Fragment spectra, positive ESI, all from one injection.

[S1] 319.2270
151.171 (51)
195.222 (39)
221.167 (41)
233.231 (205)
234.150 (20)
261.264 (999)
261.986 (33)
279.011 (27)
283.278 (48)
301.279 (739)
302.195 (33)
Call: Composition C20H31O3+; not identified further. This scan alone may not settle the call. Some main peaks are unassigned, so the spectrum may be mixed. Retention time: 673 s.

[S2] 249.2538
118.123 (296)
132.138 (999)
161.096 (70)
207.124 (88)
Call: By mass alone: 132.138 C7H18NO+, 118.123 C6H16NO+. Retention time: 680 s.

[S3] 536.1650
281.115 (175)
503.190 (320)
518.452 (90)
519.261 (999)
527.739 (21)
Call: Reads as siloxane background ion. This scan alone may not settle the call. Retention time: 687 s.

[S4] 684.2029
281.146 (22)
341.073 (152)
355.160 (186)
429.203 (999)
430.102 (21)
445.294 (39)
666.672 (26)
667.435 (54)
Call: Reads as siloxane background ion. This scan alone may not settle the call. Retention time: 688 s.

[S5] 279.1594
109.101 (21)
149.023 (999) (C8H5O3+)
Call: Likely formula C16H22O4 ([M+H]+, ion C16H23O4+). Class: Benzene and substituted derivatives. Retention time: 689 s.
Ranked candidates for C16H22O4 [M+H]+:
  0.30 Dibutyl phthalate, CCCCOC(=O)c1ccccc1C(=O)OCCCC
  0.07 Diisobutyl phthalate, CC(C)COC(=O)c1ccccc1C(=O)OCC(C)C
  0.05 MEHP, CCCCC(CC)COC(=O)c1ccccc1C(=O)O
  0.58 something else

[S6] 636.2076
149.023 (642) (C8H5O3+)
193.049 (715) (C10H9O4+)
199.075 (78) (C13H11O2+)
217.086 (80) (C13H13O3+)
235.096 (48) (C13H15O4+)
261.112 (60) (C15H17O4+)
341.066 (130) (C18H13O7+)
359.076 (110) (C18H15O8+)
385.092 (163) (C20H17O8+)
453.155 (28)
533.107 (161) (C28H21O11+)
619.181 (999) (C33H31O12+)
Call: Likely formula C33H30O12 ([M+NH4]+, ion C33H34NO12+). Retention time: 690 s.

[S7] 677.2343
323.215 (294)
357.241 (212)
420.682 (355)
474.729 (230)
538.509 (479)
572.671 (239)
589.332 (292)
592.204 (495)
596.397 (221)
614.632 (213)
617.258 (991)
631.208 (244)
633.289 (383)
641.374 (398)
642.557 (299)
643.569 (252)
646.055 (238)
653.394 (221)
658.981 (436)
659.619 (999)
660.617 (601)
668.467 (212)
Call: Ion formula probably C35H37N2O12+. This ion alone may not settle the call. Retention time: 691 s.

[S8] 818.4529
101.060 (96) (C5H9O2+)
111.044 (360) (C6H7O2+)
129.055 (368) (C6H9O3+)
147.065 (56) (C6H11O4+)
183.101 (380) (C10H15O3+)
201.112 (999) (C10H17O4+)
221.080 (21)
255.159 (208) (C14H23O4+)
311.149 (67) (C16H23O6+)
329.159 (133) (C16H25O7+)
383.207 (61) (C20H31O7+)
401.217 (250) (C20H33O8+)
511.253 (21)
601.322 (28)
Call: Likely formula C40H64O16 ([M+NH4]+, ion C40H68NO16+). Retention time: 696 s.
Ranked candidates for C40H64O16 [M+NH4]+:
  0.36 O=C1CCCCC(=O)OCCCCOC(=O)CCCCC(=O)OCCCCOC(=O)CCCCC(=O)OCCCCOC(=O)CCCCC(=O)OCCCCO1
  0.64 something else

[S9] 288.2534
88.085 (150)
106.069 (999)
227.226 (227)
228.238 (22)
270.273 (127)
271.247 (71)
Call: Ion formula probably C16H34NO3+. Some main peaks are unassigned, so the spectrum may be mixed. Retention time: 699 s.

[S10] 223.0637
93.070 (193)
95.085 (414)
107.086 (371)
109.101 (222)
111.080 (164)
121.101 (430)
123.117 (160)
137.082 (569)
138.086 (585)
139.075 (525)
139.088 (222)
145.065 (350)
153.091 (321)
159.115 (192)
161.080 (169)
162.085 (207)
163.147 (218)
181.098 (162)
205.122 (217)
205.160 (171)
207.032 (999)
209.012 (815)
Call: By mass alone: 107.086 C8H11+, 95.085 C7H11+, 93.070 C7H9+. Retention time: 701 s.

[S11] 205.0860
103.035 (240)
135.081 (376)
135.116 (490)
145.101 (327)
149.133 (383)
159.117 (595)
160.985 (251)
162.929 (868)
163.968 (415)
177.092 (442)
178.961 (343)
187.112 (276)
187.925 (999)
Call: Ion formula probably C12H13O3+. This spectrum alone may not be enough to confirm it. Retention time: 705 s.

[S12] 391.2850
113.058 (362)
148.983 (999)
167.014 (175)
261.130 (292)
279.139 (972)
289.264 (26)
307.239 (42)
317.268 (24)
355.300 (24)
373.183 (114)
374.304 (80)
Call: Composition C24H39O4+; not identified further. This scan alone may not settle the call. Some main peaks are unassigned, so the spectrum may be mixed. Retention time: 707 s.

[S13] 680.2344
105.034 (71) (C7H5O+)
149.023 (937) (C8H5O3+)
154.158 (39)
184.071 (37)
193.049 (885) (C10H9O4+)
199.074 (41) (C13H11O2+)
217.085 (185) (C13H13O3+)
235.095 (58) (C13H15O4+)
237.075 (142) (C12H13O5+)
258.185 (155) (C17H24NO+)
261.111 (72) (C15H17O4+)
341.065 (79) (C18H13O7+)
359.076 (74) (C18H15O8+)
371.161 (69)
385.090 (266) (C20H17O8+)
422.240 (93)
429.116 (120) (C22H21O9+)
453.152 (43) (C25H25O8+)
559.369 (41)
577.132 (248) (C30H25O12+)
619.176 (61)
663.206 (999) (C35H35O13+)
Call: Likely formula C35H34O13 ([M+NH4]+, ion C35H38NO13+). Retention time: 711 s.

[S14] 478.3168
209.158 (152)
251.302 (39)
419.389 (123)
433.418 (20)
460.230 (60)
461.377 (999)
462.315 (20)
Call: Composition C27H44NO6+; not identified further. This scan alone may not settle the call. Some main peaks are unassigned, so the spectrum may be mixed. Retention time: 716 s.

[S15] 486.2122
149.023 (347) (C8H5O3+)
199.075 (73) (C13H11O2+)
217.086 (159) (C13H13O3+)
235.096 (307) (C13H15O4+)
303.159 (66) (C18H23O4+)
371.162 (24)
383.112 (885) (C21H19O7+)
401.122 (26)
469.185 (999) (C26H29O8+)
Call: Likely formula C26H28O8 ([M+NH4]+, ion C26H32NO8+). Retention time: 721 s.
Ranked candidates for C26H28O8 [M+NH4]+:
  0.12 CC1(C)COC(=O)c2ccc(cc2)C(=O)OCC(C)(C)COC(=O)c2ccc(cc2)C(=O)OC1
  0.12 CC1(C)COC(=O)c2cccc(c2)C(=O)OCC(C)(C)COC(=O)c2cccc(c2)C(=O)OC1
  0.12 CC1(C)COC(=O)c2ccccc2C(=O)OCC(C)(C)COC(=O)c2ccccc2C(=O)OC1
  0.04 O=C1OCCCCCOC(=O)c2ccc(cc2)C(=O)OCCCCCOC(=O)c2ccc1cc2
  0.60 something else

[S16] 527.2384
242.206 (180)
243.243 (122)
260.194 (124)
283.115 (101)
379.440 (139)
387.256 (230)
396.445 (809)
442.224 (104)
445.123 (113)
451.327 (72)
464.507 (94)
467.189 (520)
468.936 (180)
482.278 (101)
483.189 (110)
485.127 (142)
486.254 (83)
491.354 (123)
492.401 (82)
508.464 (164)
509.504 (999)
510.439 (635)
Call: Ion formula probably C28H35N2O8+. This ion alone may not settle the call. Some main peaks are unassigned, so the spectrum may be mixed. Retention time: 723 s.

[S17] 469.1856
149.023 (999) (C8H5O3+)
167.034 (38)
199.075 (81) (C13H11O2+)
217.086 (530) (C13H13O3+)
235.096 (311) (C13H15O4+)
253.107 (38)
297.039 (31)
303.159 (57) (C18H23O4+)
383.113 (982) (C21H19O7+)
401.123 (28)
469.185 (665) (C26H29O8+ precursor)
Call: Ion formula probably C26H29O8+. Retention time: 723 s.

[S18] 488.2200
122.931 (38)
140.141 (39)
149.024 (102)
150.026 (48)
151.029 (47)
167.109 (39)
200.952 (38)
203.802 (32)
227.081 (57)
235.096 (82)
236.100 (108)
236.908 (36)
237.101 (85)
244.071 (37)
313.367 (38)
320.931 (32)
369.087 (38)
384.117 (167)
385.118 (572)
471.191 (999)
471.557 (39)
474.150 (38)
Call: Ranked ion formulas (unconfirmed): C25H31FN3O6+ (score 0.22, explains 74%). Retention time: 732 s.

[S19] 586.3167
107.049 (45) (C7H7O+)
133.065 (50) (C9H9O+)
135.080 (999) (C9H11O+)
161.096 (22)
173.096 (80) (C12H13O+)
191.106 (294) (C12H15O2+)
285.148 (298) (C18H21O3+)
325.179 (358) (C21H25O3+)
419.221 (110) (C27H31O4+)
475.246 (62) (C30H35O5+)
569.289 (456) (C36H41O6+)
Call: Tentatively CC(C)(c1ccc(O)cc1)c1ccc(OCC(O)COc2ccc(C(C)(C)c3ccc(OCC4CO4)cc3)cc2)cc1 or a related isomer (C36H40O6, [M+NH4]+). Class: Benzene and substituted derivatives. Retention time: 734 s.
Ranked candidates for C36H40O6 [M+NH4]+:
  0.22 CC(C)(c1ccc(O)cc1)c1ccc(OCC(O)COc2ccc(C(C)(C)c3ccc(OCC4CO4)cc3)cc2)cc1
  0.22 CC1(C)c2ccc(cc2)OCC(O)COc2ccc(cc2)C(C)(C)c2ccc(cc2)OCC(O)COc2ccc1cc2
  0.56 something else

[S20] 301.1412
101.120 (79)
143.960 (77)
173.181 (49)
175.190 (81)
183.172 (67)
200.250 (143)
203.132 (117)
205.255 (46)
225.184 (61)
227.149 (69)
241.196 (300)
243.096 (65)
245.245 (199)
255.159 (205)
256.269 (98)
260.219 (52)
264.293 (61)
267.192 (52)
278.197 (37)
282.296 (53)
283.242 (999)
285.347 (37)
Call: Composition C16H22NaO4+; not identified further. This ion alone may not settle the call. Retention time: 738 s.

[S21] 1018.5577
101.060 (117) (C5H9O2+)
111.044 (398) (C6H7O2+)
129.055 (357) (C6H9O3+)
147.065 (60) (C6H11O4+)
183.101 (410) (C10H15O3+)
201.112 (999) (C10H17O4+)
221.081 (40)
255.159 (224) (C14H23O4+)
273.170 (21)
293.138 (26)
311.149 (76) (C16H23O6+)
329.159 (145) (C16H25O7+)
383.207 (78) (C20H31O7+)
401.217 (267) (C20H33O8+)
511.252 (20)
529.263 (21)
601.320 (29)
Call: Likely formula C50H80O20 ([M+NH4]+, ion C50H84NO20+). Retention time: 745 s.
Ranked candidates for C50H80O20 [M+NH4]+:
  0.25 O=C1CCCCC(=O)OCCCCOC(=O)CCCCC(=O)OCCCCOC(=O)CCCCC(=O)OCCCCOC(=O)CCCCC(=O)OCCCCOC(=O)CCCCC(=O)OCCCCO1
  0.75 something else

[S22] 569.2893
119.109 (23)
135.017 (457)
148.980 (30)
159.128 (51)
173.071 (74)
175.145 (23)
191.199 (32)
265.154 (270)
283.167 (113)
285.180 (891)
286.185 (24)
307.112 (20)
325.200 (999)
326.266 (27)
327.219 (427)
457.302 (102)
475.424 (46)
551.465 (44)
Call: Ion formula probably C36H41O6+. This scan alone may not settle the call. Some main peaks are unassigned, so the spectrum may be mixed. Retention time: 747 s.

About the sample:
Species: Mus musculus; MERS coronavirus
Instrument: LTQ Orbitrap Velos
Material: lung
Strain: C57BL/6J-hDPP4
Time: day 7
Method: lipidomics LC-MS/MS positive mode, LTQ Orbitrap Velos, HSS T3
Dose: 5x10^4 pfu
Treatment: icMERS-CoV MA1 infection, 5x10^4 pfu
Data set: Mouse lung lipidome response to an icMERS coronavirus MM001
